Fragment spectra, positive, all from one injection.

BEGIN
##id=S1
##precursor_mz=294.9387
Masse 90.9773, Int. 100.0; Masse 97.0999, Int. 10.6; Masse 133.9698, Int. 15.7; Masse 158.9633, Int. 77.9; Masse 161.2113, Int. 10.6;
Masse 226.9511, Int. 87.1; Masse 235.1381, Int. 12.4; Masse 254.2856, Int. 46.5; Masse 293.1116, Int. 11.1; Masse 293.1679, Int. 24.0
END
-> Reads as inorganic or metal-containing ion. (p = 0.80). RT = 823 s

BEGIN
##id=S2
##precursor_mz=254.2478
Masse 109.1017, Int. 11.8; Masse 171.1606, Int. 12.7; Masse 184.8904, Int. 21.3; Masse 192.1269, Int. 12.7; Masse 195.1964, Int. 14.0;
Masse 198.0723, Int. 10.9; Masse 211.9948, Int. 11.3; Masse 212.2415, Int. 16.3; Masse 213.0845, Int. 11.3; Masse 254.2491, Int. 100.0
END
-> Ion formula probably C16H32NO+. A better scan would help confirm this. RT = 825 s

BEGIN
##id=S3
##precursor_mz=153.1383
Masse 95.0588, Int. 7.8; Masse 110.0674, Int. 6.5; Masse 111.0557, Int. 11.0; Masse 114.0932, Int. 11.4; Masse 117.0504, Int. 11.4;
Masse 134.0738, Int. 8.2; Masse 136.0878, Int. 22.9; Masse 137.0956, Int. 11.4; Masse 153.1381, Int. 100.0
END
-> Ion formula probably C9H17N2+. A better scan would help confirm this. RT = 828 s

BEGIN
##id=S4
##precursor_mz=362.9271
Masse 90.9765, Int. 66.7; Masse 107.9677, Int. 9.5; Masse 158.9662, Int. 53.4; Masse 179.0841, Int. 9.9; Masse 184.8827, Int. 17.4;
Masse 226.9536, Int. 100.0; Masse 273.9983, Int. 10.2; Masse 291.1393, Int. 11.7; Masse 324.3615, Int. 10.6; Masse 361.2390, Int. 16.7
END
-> Reads as inorganic or metal-containing ion. (p = 0.80). RT = 829 s

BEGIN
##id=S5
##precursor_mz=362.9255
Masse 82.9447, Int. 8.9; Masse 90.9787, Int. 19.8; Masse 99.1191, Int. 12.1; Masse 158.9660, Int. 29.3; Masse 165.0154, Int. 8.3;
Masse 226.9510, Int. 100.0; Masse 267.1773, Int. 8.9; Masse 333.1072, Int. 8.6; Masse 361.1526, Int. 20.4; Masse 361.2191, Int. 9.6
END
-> Reads as inorganic or metal-containing ion. A better scan would help confirm this. (p = 0.78). RT = 830 s

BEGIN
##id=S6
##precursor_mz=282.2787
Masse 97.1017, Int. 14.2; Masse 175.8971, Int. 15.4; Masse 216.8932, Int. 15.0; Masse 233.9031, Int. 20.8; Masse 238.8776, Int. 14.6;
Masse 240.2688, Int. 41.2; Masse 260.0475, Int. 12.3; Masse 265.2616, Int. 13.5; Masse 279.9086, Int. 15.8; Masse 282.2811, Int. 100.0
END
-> Ion formula probably C18H36NO+. RT = 830 s

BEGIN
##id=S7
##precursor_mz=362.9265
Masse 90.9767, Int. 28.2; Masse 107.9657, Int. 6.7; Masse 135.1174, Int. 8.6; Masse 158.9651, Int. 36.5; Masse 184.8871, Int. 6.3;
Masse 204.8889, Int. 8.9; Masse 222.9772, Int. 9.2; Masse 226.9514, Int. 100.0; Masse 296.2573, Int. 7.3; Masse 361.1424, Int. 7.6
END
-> Reads as inorganic or metal-containing ion. (p = 0.80). RT = 831 s

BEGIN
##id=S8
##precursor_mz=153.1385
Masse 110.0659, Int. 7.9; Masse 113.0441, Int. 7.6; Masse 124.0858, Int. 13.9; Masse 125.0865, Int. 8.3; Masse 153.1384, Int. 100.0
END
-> Ion formula probably C9H17N2+. RT = 831 s

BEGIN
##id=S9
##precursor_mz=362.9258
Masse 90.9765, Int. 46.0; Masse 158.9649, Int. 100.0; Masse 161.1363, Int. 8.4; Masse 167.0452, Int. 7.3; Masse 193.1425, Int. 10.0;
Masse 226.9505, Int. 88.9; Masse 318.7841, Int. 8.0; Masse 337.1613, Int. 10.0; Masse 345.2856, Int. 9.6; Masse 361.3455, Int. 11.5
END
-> Reads as inorganic or metal-containing ion. (p = 0.80). RT = 832 s

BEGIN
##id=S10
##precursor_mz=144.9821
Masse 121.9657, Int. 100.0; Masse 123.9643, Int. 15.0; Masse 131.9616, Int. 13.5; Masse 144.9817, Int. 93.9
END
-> Reads as inorganic or metal-containing ion. (p = 0.80). RT = 835 s

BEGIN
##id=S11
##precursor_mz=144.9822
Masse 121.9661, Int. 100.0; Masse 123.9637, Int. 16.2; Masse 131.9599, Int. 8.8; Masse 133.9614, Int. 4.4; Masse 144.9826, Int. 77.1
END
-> Reads as inorganic or metal-containing ion. (p = 0.80). RT = 836 s

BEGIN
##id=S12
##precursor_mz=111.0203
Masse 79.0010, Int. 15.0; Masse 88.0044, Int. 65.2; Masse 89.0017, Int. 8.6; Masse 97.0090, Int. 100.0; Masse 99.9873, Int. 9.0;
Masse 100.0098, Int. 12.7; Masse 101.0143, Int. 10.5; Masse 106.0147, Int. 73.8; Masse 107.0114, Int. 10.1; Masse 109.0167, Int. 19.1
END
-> Ion formula probably C2H8O3P+. A better scan would help confirm this. RT = 836 s

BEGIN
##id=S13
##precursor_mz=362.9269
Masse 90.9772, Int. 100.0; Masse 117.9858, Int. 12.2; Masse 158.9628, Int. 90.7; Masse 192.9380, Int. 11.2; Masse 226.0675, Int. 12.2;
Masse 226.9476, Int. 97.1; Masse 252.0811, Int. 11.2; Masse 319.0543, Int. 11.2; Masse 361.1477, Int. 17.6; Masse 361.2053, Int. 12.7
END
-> Reads as inorganic or metal-containing ion. (p = 0.80). RT = 836 s

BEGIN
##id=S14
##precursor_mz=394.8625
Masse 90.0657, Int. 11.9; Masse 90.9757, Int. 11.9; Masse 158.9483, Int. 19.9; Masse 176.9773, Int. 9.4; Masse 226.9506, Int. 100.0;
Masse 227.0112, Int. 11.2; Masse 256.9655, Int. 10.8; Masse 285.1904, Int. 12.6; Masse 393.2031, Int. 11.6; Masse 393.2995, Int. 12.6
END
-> Likely salt cluster ion: C3H7O8Cl2Na5K+. A better scan would help confirm this. (p = 0.94). RT = 837 s

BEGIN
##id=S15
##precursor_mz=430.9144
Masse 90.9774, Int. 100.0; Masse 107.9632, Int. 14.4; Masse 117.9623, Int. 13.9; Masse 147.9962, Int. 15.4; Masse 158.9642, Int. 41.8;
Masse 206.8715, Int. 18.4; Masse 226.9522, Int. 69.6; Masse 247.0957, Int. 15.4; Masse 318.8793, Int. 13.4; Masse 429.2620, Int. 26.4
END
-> Reads as inorganic or metal-containing ion. A better scan would help confirm this. (p = 0.76). RT = 837 s

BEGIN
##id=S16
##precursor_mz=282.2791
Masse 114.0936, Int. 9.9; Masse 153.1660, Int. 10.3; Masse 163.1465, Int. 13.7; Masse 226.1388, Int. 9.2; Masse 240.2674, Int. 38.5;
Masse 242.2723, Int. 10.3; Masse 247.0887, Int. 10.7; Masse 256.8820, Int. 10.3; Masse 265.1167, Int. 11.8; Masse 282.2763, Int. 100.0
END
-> Ion formula C18H36NO+; adduct and structure open. RT = 838 s

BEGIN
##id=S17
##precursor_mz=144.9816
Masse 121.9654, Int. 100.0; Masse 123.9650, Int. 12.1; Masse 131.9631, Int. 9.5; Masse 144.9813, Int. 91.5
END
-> Reads as inorganic or metal-containing ion. (p = 0.80). RT = 839 s

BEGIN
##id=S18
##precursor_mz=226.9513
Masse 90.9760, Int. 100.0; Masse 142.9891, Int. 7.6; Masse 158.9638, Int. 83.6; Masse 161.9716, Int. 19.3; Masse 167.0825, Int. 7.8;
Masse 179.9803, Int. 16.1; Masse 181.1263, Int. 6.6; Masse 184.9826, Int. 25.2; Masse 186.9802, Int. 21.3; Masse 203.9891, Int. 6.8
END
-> Reads as inorganic or metal-containing ion. (p = 0.80). RT = 839 s

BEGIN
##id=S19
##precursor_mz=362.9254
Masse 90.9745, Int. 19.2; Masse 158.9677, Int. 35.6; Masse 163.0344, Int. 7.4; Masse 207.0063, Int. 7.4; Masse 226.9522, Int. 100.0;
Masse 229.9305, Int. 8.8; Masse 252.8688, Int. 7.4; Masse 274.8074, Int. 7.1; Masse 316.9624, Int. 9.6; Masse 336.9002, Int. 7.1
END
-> Reads as inorganic or metal-containing ion. A better scan would help confirm this. (p = 0.74). RT = 839 s

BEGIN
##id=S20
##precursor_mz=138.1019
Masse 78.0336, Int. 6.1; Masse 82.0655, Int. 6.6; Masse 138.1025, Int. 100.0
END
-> C7H12N3+; most likely C7H11N3 as [M+H]+. No structure assigned. A better scan would help confirm this. (p = 0.82). RT = 840 s.
Peak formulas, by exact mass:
  78.0336 = C5H4N+ (C2H8N2 lost)
  82.0655 = C5H8N+ (C2H4N2 lost)
  138.1025 = C7H12N3+ (precursor)
Candidates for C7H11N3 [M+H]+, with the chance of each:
  3-methyl-4-propan-2-ylidene-1H-pyrazol-5-imine, CC1=NNC(=N)C1=C(C)C (0.09)
  4,6,6-trimethyl-1,3,5-triazepine, CC1=NC(C)(C)C=NC=N1 (0.05)
  5-methylidene-2-prop-1-en-2-yl-1H-pyrazol-3-amine, C=C1C=C(N)N(C(=C)C)N1 (0.03)
  other (0.83)

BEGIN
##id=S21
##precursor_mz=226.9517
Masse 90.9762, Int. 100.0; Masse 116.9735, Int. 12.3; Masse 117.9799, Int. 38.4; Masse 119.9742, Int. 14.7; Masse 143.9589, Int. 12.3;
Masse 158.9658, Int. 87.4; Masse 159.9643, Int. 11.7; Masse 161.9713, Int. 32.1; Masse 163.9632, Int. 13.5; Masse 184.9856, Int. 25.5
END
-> Reads as inorganic or metal-containing ion. (p = 0.80). RT = 840 s

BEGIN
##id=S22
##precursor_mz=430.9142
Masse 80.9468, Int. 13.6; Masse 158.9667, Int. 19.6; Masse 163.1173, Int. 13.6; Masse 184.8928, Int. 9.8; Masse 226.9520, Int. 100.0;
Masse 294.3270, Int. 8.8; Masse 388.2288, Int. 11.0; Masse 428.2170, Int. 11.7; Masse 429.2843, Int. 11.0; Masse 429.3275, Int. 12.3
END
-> Reads as inorganic or metal-containing ion. A better scan would help confirm this. (p = 0.77). RT = 841 s

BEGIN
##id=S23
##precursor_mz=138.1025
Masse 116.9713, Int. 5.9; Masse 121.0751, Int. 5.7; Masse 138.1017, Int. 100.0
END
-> Ion formula C7H12N3+; adduct and structure open. A better scan would help confirm this. RT = 841 s

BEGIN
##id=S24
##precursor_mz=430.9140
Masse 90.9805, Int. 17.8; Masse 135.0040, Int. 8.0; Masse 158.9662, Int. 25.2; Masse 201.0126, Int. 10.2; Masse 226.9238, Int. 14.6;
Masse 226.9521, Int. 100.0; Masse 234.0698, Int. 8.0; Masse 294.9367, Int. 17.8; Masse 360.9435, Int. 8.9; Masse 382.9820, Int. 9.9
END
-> Reads as inorganic or metal-containing ion. A better scan would help confirm this. (p = 0.77). RT = 842 s

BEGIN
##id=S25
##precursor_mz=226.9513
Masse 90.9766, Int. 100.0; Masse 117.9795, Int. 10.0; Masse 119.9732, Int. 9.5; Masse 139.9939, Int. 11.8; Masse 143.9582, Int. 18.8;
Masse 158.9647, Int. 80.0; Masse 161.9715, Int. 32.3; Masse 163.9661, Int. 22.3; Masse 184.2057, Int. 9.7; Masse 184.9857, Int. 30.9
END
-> Reads as inorganic or metal-containing ion. (p = 0.80). RT = 842 s

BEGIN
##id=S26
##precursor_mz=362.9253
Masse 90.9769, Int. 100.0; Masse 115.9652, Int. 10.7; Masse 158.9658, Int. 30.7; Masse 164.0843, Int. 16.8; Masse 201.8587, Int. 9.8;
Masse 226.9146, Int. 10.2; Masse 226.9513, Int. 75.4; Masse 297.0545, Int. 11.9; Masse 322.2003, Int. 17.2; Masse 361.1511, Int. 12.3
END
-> Reads as inorganic or metal-containing ion. A better scan would help confirm this. (p = 0.72). RT = 844 s

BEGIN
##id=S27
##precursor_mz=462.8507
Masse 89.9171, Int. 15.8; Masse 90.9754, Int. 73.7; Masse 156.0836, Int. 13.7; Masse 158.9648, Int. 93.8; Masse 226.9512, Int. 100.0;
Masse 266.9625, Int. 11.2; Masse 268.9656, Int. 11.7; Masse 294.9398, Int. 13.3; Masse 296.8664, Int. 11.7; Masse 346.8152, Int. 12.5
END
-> Reads as inorganic or metal-containing ion. A better scan would help confirm this. (p = 0.71). RT = 844 s

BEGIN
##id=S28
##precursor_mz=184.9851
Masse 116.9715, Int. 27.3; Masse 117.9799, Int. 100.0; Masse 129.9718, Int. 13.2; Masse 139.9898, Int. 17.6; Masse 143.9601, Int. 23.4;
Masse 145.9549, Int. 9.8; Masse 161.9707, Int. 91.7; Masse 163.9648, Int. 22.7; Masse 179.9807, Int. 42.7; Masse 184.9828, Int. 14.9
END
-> Reads as inorganic or metal-containing ion. (p = 0.80). RT = 844 s

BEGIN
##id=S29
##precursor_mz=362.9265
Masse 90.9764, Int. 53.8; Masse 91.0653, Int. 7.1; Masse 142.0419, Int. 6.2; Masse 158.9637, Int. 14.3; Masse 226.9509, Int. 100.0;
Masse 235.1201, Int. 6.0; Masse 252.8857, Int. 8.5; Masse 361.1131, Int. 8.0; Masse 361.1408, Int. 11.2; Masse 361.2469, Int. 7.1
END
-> Reads as inorganic or metal-containing ion. (p = 0.80). RT = 845 s

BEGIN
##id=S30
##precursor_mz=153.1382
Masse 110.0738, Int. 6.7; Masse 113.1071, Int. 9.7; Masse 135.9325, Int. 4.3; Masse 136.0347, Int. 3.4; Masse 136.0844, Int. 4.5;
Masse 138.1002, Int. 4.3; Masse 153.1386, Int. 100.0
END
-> Ion formula probably C9H17N2+. RT = 845 s

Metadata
Source: Citrus sinensis
Instrument: maXis 4G
Preparation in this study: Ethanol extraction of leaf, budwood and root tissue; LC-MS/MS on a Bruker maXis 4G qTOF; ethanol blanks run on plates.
Strain: Hamlin scion
Setting: orchard grove
Genotype: rootstock Swingle
Disease rating: 1
Health: Survivor
Material: Leaf
Extract: ethanol
Title: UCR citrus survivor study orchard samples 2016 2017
